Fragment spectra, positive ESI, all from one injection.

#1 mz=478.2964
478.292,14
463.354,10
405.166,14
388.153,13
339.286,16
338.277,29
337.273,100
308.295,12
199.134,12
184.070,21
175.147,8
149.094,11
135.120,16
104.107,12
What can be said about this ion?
By mass alone: 104.107 C5H14NO+. RT 5.5 min.

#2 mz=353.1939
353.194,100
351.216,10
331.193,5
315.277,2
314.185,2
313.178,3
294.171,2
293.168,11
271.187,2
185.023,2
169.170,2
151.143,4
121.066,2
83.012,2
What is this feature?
Composition C17H30NaO6+; not identified further. A better scan would help confirm this. RT 5.6 min.

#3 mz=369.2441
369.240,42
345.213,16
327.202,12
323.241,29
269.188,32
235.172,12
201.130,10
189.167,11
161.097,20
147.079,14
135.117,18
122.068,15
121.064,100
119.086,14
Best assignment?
Composition C24H33O3+; not identified further. A better scan would help confirm this. RT 5.6 min.
Ranked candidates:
  CCC=CCOC1CC2C(CCC3(C)C(=O)CCC23)C2(C)C=CC(=O)C=C12 as [M+H]+: 0.08
  CC(C=CC(=O)O)C1CCC2C3CCC4=CC(=O)C=CC4(C)C3CCC12C as [M+H]+: 0.03
  7alpha-Hydroxy-3-oxochola-1,4-dien-24-oic Acid, CC(CCC(=O)O)C1CCC2C3C(O)CC4=CC(=O)C=CC4(C)C3CCC12C as [M+H-H2O]+: 0.03
  other: 0.86
Annotated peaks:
  369.240 C24H33O3+ (precursor)
  269.188 C19H25O+
  147.079 C10H11O+
  135.117 C10H15+
  121.064 C8H9O+
  119.086 C9H11+

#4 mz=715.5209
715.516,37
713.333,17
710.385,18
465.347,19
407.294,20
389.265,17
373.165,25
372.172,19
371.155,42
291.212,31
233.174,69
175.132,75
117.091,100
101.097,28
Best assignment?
C36H75O13+; most likely C36H74O13 as [M+H]+. No structure assigned. RT 5.6 min.

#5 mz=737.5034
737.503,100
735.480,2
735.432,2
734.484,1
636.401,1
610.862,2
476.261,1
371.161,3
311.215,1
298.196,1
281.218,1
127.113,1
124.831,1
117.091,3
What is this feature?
Composition C36H74NaO13+; not identified further. Another ion of the same compound would help confirm this. RT 5.6 min.

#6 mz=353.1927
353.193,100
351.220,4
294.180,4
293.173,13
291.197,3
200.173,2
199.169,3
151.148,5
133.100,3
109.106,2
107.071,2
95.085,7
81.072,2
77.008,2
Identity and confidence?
Tentative composition C17H30NaO6+. RT 5.6 min.
Annotated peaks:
  353.193 C17H30NaO6+ (precursor)
  199.169 C12H23O2+
  151.148 C11H19+
  107.071 C4H11O3+
  95.085 C7H11+

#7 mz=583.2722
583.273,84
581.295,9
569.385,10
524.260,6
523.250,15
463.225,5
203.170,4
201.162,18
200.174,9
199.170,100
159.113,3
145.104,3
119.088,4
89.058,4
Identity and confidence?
Tentative composition C27H44NaO12+. RT 5.6 min.
Annotated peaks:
  583.273 C27H44NaO12+ (precursor)
  523.250 C25H40NaO10+
  201.162 C15H21+
  199.170 C12H23O2+

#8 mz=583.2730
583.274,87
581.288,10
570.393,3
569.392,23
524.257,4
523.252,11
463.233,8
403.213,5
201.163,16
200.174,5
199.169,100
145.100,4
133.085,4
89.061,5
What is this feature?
Tentative composition C27H44NaO12+. RT 5.6 min.
Annotated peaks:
  583.274 C27H44NaO12+ (precursor)
  463.233 C25H35O8+
  201.163 C15H21+
  199.169 C12H23O2+

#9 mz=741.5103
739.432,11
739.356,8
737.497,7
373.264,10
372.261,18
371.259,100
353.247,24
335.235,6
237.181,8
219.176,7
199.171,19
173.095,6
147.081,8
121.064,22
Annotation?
Tentative composition C48H69O6+. A better scan would help confirm this. RT 5.7 min.
Annotated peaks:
  371.259 C24H35O3+
  353.247 C24H33O2+
  335.235 C24H31O+
  173.095 C12H13O+
  147.081 C10H11O+
  121.064 C8H9O+

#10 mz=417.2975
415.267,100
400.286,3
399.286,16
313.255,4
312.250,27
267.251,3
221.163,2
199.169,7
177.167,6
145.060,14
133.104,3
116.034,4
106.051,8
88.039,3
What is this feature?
Tentative composition C21H41N2O6+. A better scan would help confirm this. Some main peaks are unassigned, so the spectrum may be mixed. RT 5.7 min.

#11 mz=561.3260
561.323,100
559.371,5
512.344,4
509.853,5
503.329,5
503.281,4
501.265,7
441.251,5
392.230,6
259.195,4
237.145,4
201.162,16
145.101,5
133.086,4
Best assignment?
Tentative composition C26H50NaO11+. A better scan would help confirm this. RT 5.7 min.

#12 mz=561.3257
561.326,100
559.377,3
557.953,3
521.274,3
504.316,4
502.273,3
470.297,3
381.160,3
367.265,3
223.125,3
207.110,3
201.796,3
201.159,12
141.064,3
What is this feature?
Composition C26H50NaO11+; not identified further. A better scan would help confirm this. RT 5.7 min.

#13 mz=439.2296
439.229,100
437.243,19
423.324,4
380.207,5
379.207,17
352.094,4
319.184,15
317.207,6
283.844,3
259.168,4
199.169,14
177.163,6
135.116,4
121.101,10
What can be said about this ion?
Tentative composition C21H36NaO8+. RT 5.7 min.

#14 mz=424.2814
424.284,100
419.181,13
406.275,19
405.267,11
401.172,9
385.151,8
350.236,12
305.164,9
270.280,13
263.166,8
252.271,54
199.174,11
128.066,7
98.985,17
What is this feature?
Tentative composition C20H43NO6P+. A better scan would help confirm this. RT 5.7 min.

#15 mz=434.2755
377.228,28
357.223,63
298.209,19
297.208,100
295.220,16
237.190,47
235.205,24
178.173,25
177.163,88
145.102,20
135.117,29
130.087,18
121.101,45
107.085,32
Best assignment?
Composition C21H40NO8+; not identified further. A better scan would help confirm this. RT 5.7 min.

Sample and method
Organism: Homo sapiens
Instrument: maXis impact HD
Method: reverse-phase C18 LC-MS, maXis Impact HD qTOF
Extract: 90% ethanol-water
Material: stool (fecal swab)
Data set: American Gut Phase 1 - Metabolomics
Keywords: human, stool, fecal, metabolome
Repository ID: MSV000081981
